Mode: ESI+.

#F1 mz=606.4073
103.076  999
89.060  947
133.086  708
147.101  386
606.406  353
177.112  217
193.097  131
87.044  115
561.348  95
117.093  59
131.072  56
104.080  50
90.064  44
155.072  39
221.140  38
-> C27H60NO13+; most likely C27H56O13 as [M+NH4]+. No structure assigned. Class: Organooxygen compounds. Confidence 0.73. RT = 170 s.
Annotated peaks: 87.044 = C4H7O2+ | 89.060 = C4H9O2+ | 103.076 = C5H11O2+ | 117.093 = C6H13O2+ | 131.072 = C6H11O3+ | 133.086 = C6H13O3+ | 147.101 = C7H15O3+ | 177.112 = C8H17O4+ | 561.348 = C25H53O13+ (loss of C2H7N) | 606.406 = C27H60NO13+ (precursor)
Possible structures for C27H56O13 [M+NH4]+ (probability): CCOCCOCCOCCOCCOCCOCCOCCOCCOCCOCCOCCOCCOC 0.40 | CCCOCCOCCOCCOCCOCCOCCOCCOCCOCCOCCOCCOCCO 0.06 | something else 0.54

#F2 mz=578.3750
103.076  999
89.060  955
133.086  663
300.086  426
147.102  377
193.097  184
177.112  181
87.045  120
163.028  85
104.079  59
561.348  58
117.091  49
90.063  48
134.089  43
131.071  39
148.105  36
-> Tentatively COCCOCCOCCOCCOCCOCCOCCOCCOCCOCCOCCOCCO (C25H52O13, [M+NH4]+). Confidence 0.70. RT = 171 s.
Annotated peaks: 87.045 = C4H7O2+ | 89.060 = C4H9O2+ | 103.076 = C5H11O2+ | 117.091 = C6H13O2+ | 133.086 = C6H13O3+ | 147.102 = C7H15O3+ | 177.112 = C8H17O4+ | 561.348 = C25H53O13+ (loss of NH3)
Possible structures for C25H52O13 [M+NH4]+ (probability): COCCOCCOCCOCCOCCOCCOCCOCCOCCOCCOCCOCCO 0.70 | something else 0.30

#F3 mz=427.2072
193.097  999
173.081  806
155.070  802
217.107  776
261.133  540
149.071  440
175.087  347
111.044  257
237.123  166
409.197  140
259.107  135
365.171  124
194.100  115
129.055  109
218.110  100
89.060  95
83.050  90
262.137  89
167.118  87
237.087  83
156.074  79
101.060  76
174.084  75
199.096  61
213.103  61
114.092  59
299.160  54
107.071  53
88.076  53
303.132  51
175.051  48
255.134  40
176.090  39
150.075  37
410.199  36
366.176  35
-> C20H31N2O8+; most likely C20H30N2O8 as [M+H]+. No structure assigned. Confidence 0.88. RT = 171 s.
Annotated peaks: 83.050 = C5H7O+ | 88.076 = C4H10NO+ | 89.060 = C4H9O2+ | 101.060 = C5H9O2+ | 107.071 = C4H11O3+ | 111.044 = C6H7O2+ | 114.092 = C6H12NO+ | 129.055 = C6H9O3+ | 149.071 = C8H9N2O+ | 167.118 = C9H15N2O+ | 173.081 = C8H13O4+ | 175.051 = C9H7N2O2+ | 175.087 = C10H11N2O+ | 193.097 = C10H13N2O2+ | 199.096 = C10H15O4+ | 213.103 = C13H13N2O+ | 217.107 = C10H17O5+ | 237.087 = C11H13N2O4+ (loss of C9H18O4) | 237.123 = C12H17N2O3+ (loss of C8H14O5) | 261.133 = C12H21O6+ (loss of C8H10N2O2) | 299.160 = C14H23N2O5+ (loss of C6H8O3) | 365.171 = C18H25N2O6+ (loss of C2H6O2) | 409.197 = C20H29N2O7+ (loss of H2O)

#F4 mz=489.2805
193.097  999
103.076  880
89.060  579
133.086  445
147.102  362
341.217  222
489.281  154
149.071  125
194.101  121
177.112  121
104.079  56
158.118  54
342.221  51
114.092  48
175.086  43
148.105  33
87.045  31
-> C23H41N2O9+; most likely C23H40N2O9 as [M+H]+. No structure assigned. Confidence 0.83. RT = 172 s.
Annotated peaks: 89.060 = C4H9O2+ | 103.076 = C5H11O2+ | 114.092 = C6H12NO+ | 133.086 = C6H13O3+ | 147.102 = C7H15O3+ | 149.071 = C8H9N2O+ | 158.118 = C8H16NO2+ | 175.086 = C10H11N2O+ | 177.112 = C8H17O4+ | 193.097 = C10H13N2O2+ | 341.217 = C15H33O8+ (loss of C8H8N2O) | 489.281 = C23H41N2O9+ (precursor)

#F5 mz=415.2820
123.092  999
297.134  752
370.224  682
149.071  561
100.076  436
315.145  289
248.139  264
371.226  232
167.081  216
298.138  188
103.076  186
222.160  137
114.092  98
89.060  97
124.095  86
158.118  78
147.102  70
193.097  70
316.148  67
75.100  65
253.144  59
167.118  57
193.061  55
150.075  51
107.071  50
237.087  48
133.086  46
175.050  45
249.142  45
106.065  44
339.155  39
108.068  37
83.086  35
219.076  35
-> Neutral losses: C2H7N to 370.224. By mass alone: 89.060 C4H9O2+. Tentative formulas, best first: C21H39N2O6+ (score 0.08, explains 67%). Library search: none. RT = 172 s

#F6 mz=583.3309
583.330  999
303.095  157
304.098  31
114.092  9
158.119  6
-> Tentatively COCCOCCOCCOCCOCCOCCOCCOCCOCCOCCOCCOCCO (C25H52O13, [M+Na]+). Class: Organooxygen compounds. This ion alone may not settle the call. Confidence 0.65. RT = 172 s.
Annotated peaks: 303.095 = C9H19O11+ | 583.330 = C25H52NaO13+ (precursor)

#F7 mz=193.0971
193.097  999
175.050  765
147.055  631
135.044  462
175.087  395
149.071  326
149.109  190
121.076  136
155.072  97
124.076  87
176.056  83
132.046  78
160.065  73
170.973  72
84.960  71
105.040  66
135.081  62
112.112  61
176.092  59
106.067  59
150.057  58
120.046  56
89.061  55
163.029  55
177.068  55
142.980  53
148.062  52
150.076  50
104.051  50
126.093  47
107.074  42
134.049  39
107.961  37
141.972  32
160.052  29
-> Best ion formula, uncertain: C10H13N2O2+. Confidence 0.88. RT = 173 s.
Annotated peaks: 104.051 = C7H6N+ (loss of C3H7NO2) | 106.067 = C7H8N+ (loss of C3H5NO2) | 120.046 = C7H6NO+ (loss of C3H7NO) | 121.076 = C7H9N2+ (loss of C3H4O2) | 124.076 = C7H10NO+ (loss of C3H3NO) | 126.093 = C7H12NO+ (loss of C3HNO) | 132.046 = C8H6NO+ (loss of C2H7NO) | 135.044 = C8H7O2+ (loss of C2H6N2) | 135.081 = C9H11O+ (loss of CH2N2O) | 147.055 = C8H7N2O+ (loss of C2H6O) | 149.071 = C8H9N2O+ (loss of C2H4O) | 149.109 = C9H13N2+ (loss of CO2) | 150.057 = C8H8NO2+ (loss of C2H5N) | 175.087 = C10H11N2O+ (loss of H2O) | 177.068 = C9H9N2O2+ (loss of CH4) | 193.097 = C10H13N2O2+ (precursor)

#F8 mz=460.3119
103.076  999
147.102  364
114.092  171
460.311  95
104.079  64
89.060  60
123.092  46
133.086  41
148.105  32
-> Tentatively COCCOCCOCCOCCOCCOCCOCCOCCOCCOC (C20H42O10, [M+NH4]+). Class: Organooxygen compounds. Confidence 0.64. RT = 173 s.
Annotated peaks: 89.060 = C4H9O2+ | 103.076 = C5H11O2+ | 133.086 = C6H13O3+ | 147.102 = C7H15O3+ | 460.311 = C20H46NO10+ (precursor)
Possible structures for C20H42O10 [M+NH4]+ (probability): COCCOCCOCCOCCOCCOCCOCCOCCOCCOC 0.64 | something else 0.36

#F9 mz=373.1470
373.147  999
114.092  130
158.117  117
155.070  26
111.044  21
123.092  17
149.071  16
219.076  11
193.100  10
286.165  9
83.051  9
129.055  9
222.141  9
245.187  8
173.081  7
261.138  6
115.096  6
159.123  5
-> Best ion formula, uncertain: C15H26NaO9+. This ion alone may not settle the call. RT = 174 s

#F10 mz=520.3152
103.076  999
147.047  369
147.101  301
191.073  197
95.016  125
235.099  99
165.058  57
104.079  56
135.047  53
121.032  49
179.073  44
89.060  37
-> Best ion formula, uncertain: C22H50NO10S+. Confidence 0.85. RT = 174 s.
Annotated peaks: 95.016 = C2H7O2S+ | 103.076 = C5H11O2+ | 121.032 = C4H9O2S+ | 135.047 = C5H11O2S+ | 147.047 = C6H11O2S+ | 147.101 = C7H15O3+ | 165.058 = C6H13O3S+ | 179.073 = C7H15O3S+ | 191.073 = C8H15O3S+

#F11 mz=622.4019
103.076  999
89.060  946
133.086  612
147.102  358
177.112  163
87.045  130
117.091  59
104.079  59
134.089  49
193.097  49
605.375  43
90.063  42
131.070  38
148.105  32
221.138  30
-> Tentatively COCCOCCOCCOCCOCCOCCOCCOCCOCCOCCOCCOCCOCCO (C27H56O14, [M+NH4]+). Confidence 0.65. RT = 175 s.
Annotated peaks: 87.045 = C4H7O2+ | 89.060 = C4H9O2+ | 103.076 = C5H11O2+ | 117.091 = C6H13O2+ | 133.086 = C6H13O3+ | 147.102 = C7H15O3+ | 177.112 = C8H17O4+ | 605.375 = C27H57O14+ (loss of NH3)
Possible structures for C27H56O14 [M+NH4]+ (probability): COCCOCCOCCOCCOCCOCCOCCOCCOCCOCCOCCOCCOCCO 0.65 | something else 0.35

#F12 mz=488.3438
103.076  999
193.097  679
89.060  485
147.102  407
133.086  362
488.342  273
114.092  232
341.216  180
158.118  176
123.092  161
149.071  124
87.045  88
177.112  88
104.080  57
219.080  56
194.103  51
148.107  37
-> Ion formula C22H50NO10+; adduct and structure open. This scan alone may not settle the call. Confidence 0.96. RT = 176 s.
Annotated peaks: 87.045 = C4H7O2+ | 89.060 = C4H9O2+ | 103.076 = C5H11O2+ | 133.086 = C6H13O3+ | 147.102 = C7H15O3+ | 158.118 = C8H16NO2+ | 177.112 = C8H17O4+ | 341.216 = C15H33O8+ (loss of C7H17NO2) | 488.342 = C22H50NO10+ (precursor)

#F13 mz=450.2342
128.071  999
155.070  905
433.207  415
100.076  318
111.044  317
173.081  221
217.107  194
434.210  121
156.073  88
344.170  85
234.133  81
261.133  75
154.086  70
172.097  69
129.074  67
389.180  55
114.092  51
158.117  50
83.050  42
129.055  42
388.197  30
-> Best ion formula, uncertain: C20H36NO10+. Confidence 0.70. RT = 176 s.
Annotated peaks: 83.050 = C5H7O+ | 111.044 = C6H7O2+ | 129.055 = C6H9O3+ | 154.086 = C8H12NO2+ | 158.117 = C8H16NO2+ | 172.097 = C8H14NO3+ | 173.081 = C8H13O4+ | 217.107 = C10H17O5+ | 234.133 = C10H20NO5+ | 261.133 = C12H21O6+ (loss of C8H15NO4) | 344.170 = C16H26NO7+ (loss of C4H10O3) | 389.180 = C18H29O9+ (loss of C2H7NO) | 433.207 = C20H33O10+ (loss of NH3)

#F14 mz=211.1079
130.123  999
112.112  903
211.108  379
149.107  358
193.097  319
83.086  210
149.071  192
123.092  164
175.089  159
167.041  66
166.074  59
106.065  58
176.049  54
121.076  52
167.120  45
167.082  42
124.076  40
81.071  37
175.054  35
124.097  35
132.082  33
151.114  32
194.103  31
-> C10H15N2O3+; most likely C10H14N2O3 as [M+H]+. No structure assigned. Confidence 0.97. RT = 176 s.
Annotated peaks: 83.086 = C6H11+ (loss of C4H4N2O3) | 106.065 = C7H8N+ (loss of C3H7NO3) | 112.112 = C7H14N+ (loss of C3HNO3) | 121.076 = C7H9N2+ (loss of C3H6O3) | 123.092 = C7H11N2+ (loss of C3H4O3) | 124.076 = C7H10NO+ (loss of C3H5NO2) | 149.071 = C8H9N2O+ (loss of C2H6O2) | 149.107 = C9H13N2+ (loss of CH2O3) | 167.082 = C8H11N2O2+ (loss of C2H4O) | 167.120 = C9H15N2O+ (loss of CO2) | 175.089 = C10H11N2O+ (loss of 2 H2O) | 193.097 = C10H13N2O2+ (loss of H2O) | 211.108 = C10H15N2O3+ (precursor)

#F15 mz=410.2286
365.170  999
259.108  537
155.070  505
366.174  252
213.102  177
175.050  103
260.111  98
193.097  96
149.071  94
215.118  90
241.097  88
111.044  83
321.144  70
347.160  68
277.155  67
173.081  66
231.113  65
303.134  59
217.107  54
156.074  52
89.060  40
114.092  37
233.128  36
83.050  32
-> Best ion formula, uncertain: C20H32N3O6+. Confidence 0.53. RT = 178 s.
Annotated peaks: 89.060 = C4H9O2+ | 111.044 = C6H7O2+ | 149.071 = C8H9N2O+ | 173.081 = C8H13O4+ | 175.050 = C9H7N2O2+ | 193.097 = C10H13N2O2+ | 213.102 = C13H13N2O+ (loss of C7H19NO5) | 215.118 = C13H15N2O+ (loss of C7H17NO5) | 217.107 = C10H17O5+ (loss of C10H15N3O) | 231.113 = C13H15N2O2+ (loss of C7H17NO4) | 277.155 = C15H21N2O3+ (loss of C5H11NO3) | 321.144 = C16H21N2O5+ (loss of C4H11NO) | 347.160 = C18H23N2O5+ (loss of C2H9NO) | 365.170 = C18H25N2O6+ (loss of C2H7N)

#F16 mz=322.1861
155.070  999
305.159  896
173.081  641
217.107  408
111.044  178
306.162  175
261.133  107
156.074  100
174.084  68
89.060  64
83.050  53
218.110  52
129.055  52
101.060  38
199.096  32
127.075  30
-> Tentatively 1,4,7,10,13-pentaoxacyclononadecane-14,19-dione, O=C1CCCCC(=O)OCCOCCOCCOCCO1 (C14H24O7, [M+NH4]+). Confidence 0.53. RT = 178 s.
Annotated peaks: 83.050 = C5H7O+ | 89.060 = C4H9O2+ | 111.044 = C6H7O2+ | 129.055 = C6H9O3+ (loss of C8H19NO4) | 173.081 = C8H13O4+ (loss of C6H15NO3) | 217.107 = C10H17O5+ (loss of C4H11NO2) | 261.133 = C12H21O6+ (loss of C2H7NO) | 305.159 = C14H25O7+ (loss of NH3)
Possible structures for C14H24O7 [M+NH4]+ (probability): 1,4,7,10,13-pentaoxacyclononadecane-14,19-dione, O=C1CCCCC(=O)OCCOCCOCCOCCO1 0.53 | something else 0.47

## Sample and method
Organism: Homo sapiens
MS platform: Q Exactive
Study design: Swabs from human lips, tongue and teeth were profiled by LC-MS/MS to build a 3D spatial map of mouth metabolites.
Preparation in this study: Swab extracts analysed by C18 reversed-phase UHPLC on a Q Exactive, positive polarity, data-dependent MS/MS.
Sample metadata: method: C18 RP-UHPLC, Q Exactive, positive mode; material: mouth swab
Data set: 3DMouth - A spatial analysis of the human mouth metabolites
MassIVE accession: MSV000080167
